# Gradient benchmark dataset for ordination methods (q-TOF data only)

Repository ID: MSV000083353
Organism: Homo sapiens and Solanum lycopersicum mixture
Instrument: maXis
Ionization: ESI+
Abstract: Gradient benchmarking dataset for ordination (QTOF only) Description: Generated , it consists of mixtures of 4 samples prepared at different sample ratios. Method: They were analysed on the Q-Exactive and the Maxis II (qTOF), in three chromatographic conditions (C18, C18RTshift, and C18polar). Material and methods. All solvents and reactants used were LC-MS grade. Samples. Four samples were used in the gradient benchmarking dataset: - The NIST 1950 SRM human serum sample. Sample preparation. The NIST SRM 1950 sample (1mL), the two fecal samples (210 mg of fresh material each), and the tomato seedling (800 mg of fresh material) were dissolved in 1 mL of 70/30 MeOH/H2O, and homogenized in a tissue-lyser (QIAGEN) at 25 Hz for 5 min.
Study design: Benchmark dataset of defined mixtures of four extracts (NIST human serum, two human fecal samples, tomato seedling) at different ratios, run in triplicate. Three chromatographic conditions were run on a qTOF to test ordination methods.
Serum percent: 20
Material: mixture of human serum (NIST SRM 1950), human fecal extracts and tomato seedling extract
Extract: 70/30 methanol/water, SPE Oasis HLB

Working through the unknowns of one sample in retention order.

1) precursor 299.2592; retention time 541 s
95.0853(681) [C7H11+] 105.0712(407)
107.0873(360) 109.1018(999) [C8H13+]
119.0864(478) [C9H11+] 123.1176(667) [C9H15+]
133.1003(467) 141.1262(524)
147.1170(416) [C11H15+] 183.1738(483) [C12H23O+]
Annotation?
Ion formula probably C18H35O3+. This ion alone may not settle the call. Confidence 0.90.

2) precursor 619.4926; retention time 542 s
321.2398(999) [C18H34NaO3+] 322.2434(213)
323.2472(23) 477.9904(20)
540.0068(55)
Identity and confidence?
Ion formula probably C36H68NaO6+. Confidence 0.82.

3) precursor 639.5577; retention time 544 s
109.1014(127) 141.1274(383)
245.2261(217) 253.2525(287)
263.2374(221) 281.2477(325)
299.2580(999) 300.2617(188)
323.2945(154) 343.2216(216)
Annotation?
Ranked ion formulas (unconfirmed): C39H75O6+, score 0.67. Top candidate: [M+H]+ of C39H74O6. If C39H75O6+: fragment formulas: 323.2945 C21H39O2+, 299.2580 C18H35O3+, 281.2477 C18H33O2+, 263.2374 C18H31O+, 253.2525 C17H33O+, 245.2261 C18H29+, 141.1274 C9H17O+, 109.1014 C8H13+. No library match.

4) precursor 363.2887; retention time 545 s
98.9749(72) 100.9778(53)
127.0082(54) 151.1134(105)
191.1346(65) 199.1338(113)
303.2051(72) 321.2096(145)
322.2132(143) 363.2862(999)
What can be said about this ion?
Ion formula C21H40NaO3+; adduct and structure open. This ion alone may not settle the call.

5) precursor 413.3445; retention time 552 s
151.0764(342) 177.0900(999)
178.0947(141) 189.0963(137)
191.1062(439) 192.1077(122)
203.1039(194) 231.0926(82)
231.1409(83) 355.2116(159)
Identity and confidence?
Ion formula probably C28H45O2+. This scan alone may not settle the call.

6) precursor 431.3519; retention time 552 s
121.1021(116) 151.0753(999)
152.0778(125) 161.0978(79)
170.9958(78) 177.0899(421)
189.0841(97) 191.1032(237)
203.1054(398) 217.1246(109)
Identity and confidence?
Ion formula probably C28H47O3+. This scan alone may not settle the call.

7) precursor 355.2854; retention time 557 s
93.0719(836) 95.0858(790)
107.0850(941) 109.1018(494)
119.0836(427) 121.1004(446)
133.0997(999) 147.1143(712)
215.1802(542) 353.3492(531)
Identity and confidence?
Ion formula probably C21H39O4+. Some main peaks are unassigned, so the spectrum may be mixed.

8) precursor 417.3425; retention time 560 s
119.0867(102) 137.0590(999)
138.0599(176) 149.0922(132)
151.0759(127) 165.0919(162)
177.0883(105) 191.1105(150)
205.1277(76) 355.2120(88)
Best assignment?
Low-mass fragments fit 165.0919 C10H13O2+, 149.0922 C5H13N2O3+. No confident formula. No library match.

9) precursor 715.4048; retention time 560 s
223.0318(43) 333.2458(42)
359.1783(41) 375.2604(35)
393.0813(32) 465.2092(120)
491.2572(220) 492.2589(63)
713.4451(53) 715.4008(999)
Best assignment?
No confident formula. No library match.

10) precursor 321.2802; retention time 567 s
91.0543(570) [C7H7+] 93.0692(400) [C7H9+]
95.0853(999) [C7H11+] 105.0701(618) [C8H9+]
107.0854(357) [C8H11+] 109.1009(676) [C8H13+]
119.0843(352) 121.1004(320)
131.0846(304) 133.1007(337) [C10H13+]
Best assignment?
C21H37O2+; most likely C21H36O2 as [M+H]+. No structure assigned. Confidence 0.90.
Possible structures for C21H36O2 [M+H]+ (probability): pregnanediol, CC(O)C1CCC2C3CCC4CC(O)CCC4(C)C3CCC12C (0.12) | bolasterone m, CC1CC2CC(O)CCC2(C)C2CCC3(C)C(CCC3(C)O)C12 (0.06) | CC12CCCC(CO)C1CCC1C2CCC2(C)C1CCC2(C)O (0.04) | not listed (0.78)

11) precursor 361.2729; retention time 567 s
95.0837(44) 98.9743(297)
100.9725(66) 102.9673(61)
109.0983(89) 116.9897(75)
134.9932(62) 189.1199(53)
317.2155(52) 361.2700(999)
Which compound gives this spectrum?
Ion formula probably C21H38NaO3+. This ion alone may not settle the call.

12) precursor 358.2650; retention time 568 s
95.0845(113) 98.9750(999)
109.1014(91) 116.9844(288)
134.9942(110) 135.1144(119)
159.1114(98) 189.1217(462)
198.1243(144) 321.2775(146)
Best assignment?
Low-mass fragments fit 109.1014 C8H13+. No confident formula. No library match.

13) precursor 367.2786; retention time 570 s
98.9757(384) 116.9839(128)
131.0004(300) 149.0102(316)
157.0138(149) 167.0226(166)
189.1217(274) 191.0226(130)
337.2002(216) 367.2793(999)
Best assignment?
Low-mass fragments fit 157.0138 C6H5O5+. No confident formula. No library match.

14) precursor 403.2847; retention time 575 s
115.9609(84) 117.9604(104)
151.0751(999) [C9H11O2+] 152.0806(73)
173.0845(82) 188.1050(114)
191.1037(200) 247.9328(72)
373.1916(97) 403.2874(69) [C25H39O4+ (precursor)]
Annotation?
Ion formula probably C25H39O4+. This scan alone may not settle the call. Confidence 0.81.

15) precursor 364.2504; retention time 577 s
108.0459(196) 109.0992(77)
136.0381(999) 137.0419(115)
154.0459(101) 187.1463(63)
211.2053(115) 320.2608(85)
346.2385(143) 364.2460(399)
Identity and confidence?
C21H34NO4+; most likely C21H33NO4 as [M+H]+. No structure assigned.

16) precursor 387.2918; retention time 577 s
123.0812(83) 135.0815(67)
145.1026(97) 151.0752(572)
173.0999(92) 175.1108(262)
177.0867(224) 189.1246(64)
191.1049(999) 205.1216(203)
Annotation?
Ion formula probably C25H39O3+. This scan alone may not settle the call.

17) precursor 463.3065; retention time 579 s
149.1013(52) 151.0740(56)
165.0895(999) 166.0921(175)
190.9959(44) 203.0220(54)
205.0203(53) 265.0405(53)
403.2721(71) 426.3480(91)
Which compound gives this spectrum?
Ion formula probably C27H43O6+. This scan alone may not settle the call.

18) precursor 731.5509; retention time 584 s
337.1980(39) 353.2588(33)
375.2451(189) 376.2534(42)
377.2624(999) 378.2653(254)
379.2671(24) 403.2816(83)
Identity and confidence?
Ion formula probably C42H76NaO8+. This scan alone may not settle the call. Some main peaks are unassigned, so the spectrum may be mixed.

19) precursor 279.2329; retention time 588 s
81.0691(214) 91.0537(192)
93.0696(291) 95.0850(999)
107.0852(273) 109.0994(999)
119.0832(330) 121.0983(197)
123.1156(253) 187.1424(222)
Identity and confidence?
Ion formula C18H31O2+; adduct and structure open. This scan alone may not settle the call. Some main peaks are unassigned, so the spectrum may be mixed.

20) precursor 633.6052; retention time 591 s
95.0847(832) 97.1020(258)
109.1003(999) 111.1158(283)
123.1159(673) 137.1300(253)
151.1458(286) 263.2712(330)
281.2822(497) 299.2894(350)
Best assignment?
Low-mass fragments fit 97.1020 C7H13+. No confident formula. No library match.

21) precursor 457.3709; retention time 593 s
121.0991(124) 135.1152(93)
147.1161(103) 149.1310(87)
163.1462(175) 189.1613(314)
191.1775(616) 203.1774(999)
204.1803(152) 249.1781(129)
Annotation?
Ion formula probably C30H49O3+. This ion alone may not settle the call.

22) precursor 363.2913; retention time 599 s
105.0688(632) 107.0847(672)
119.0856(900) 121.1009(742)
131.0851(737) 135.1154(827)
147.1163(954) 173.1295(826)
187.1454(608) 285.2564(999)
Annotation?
Ion formula probably C23H39O3+. This ion alone may not settle the call.

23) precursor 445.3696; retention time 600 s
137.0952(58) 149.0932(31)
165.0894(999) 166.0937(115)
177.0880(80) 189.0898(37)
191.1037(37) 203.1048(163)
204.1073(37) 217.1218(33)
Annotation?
Ion formula C29H49O3+; adduct and structure open. This scan alone may not settle the call.

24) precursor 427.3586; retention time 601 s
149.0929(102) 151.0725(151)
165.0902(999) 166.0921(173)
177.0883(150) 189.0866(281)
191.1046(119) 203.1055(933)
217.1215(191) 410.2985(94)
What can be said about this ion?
Ion formula probably C29H47O2+. This ion alone may not settle the call.

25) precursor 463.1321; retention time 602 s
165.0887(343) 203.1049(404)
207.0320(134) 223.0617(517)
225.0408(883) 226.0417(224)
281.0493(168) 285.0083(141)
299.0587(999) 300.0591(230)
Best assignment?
No confident formula. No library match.

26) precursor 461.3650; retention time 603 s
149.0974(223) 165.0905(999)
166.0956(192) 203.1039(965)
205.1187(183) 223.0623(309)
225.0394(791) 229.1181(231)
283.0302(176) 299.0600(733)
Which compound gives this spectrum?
No confident formula. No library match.

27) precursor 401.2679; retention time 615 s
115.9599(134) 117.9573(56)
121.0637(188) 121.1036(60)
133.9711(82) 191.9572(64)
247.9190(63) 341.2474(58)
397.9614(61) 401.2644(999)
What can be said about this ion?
Ion formula probably C23H38NaO4+. This scan alone may not settle the call.

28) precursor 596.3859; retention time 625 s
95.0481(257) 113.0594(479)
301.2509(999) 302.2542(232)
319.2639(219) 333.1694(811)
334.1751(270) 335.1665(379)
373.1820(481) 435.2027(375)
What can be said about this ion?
No confident formula. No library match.

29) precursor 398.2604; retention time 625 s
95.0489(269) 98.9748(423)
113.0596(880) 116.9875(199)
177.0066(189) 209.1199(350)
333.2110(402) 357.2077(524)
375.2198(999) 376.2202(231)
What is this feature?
No confident formula. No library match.

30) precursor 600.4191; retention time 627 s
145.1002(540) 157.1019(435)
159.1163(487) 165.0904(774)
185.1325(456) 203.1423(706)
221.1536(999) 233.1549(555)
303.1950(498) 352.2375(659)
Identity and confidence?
Low-mass fragments fit 159.1163 C12H15+, 157.1019 C12H13+. No confident formula. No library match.

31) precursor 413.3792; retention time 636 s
91.0561(21) 121.1002(35)
149.0963(999) [C10H13O+] 150.1004(106)
174.1013(48) 175.1113(119) [C12H15O+]
188.1167(28) 189.1275(639) [C13H17O+]
190.1303(89) 203.1421(95)
What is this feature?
[M+H-H2O]+ of C29H50O2; probably alpha-Tocopherol, Cc1c(C)c2c(c(C)c1O)CCC(C)(CCCC(C)CCCC(C)CCCC(C)C)O2 or a near isomer. This scan alone may not settle the call. Confidence 0.87.
Possible structures for C29H50O2 [M+H-H2O]+ (probability): alpha-Tocopherol, Cc1c(C)c2c(c(C)c1O)CCC(C)(CCCC(C)CCCC(C)CCCC(C)C)O2 (0.87) | not listed (0.13)

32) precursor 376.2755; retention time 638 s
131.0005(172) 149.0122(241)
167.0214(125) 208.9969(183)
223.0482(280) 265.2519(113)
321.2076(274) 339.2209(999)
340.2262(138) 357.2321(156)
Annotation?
No confident formula. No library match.

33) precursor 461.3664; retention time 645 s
149.0955(65) [C10H13O+] 163.1116(56) [C11H15O+]
164.0841(126) [C10H12O2+•] 165.0914(999) [C10H13O2+]
166.0955(119) 177.0887(92)
191.1099(84) 205.1203(176)
337.2045(47) 444.3581(129) [C29H48O3+•]
What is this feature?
[M+H]+ of C29H48O4; a weak lead is 13'-carboxy-alpha-tocopherol, Cc1c(C)c2c(c(C)c1O)CCC(C)(CCCC(C)CCCC(C)CCCC(C)C(=O)O)O2 or something close to it. Likely class: Prenol lipids. This scan alone may not settle the call. Confidence 0.51.
Possible structures for C29H48O4 [M+H]+ (probability): 13'-carboxy-alpha-tocopherol, Cc1c(C)c2c(c(C)c1O)CCC(C)(CCCC(C)CCCC(C)CCCC(C)C(=O)O)O2 (0.51) | not listed (0.49)

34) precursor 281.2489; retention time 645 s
91.0541(643) [C7H7+] 95.0853(713) [C7H11+]
105.0705(999) [C8H9+] 107.0857(521) [C8H11+]
109.1009(959) [C8H13+] 119.0870(985)
121.1019(536) [C9H13+] 133.1011(878) [C10H13+]
147.1171(861) [C11H15+] 175.1496(555)
Identity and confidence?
C18H33O2+; most likely C18H32O2 as [M+H]+. No structure assigned. Confidence 0.81.
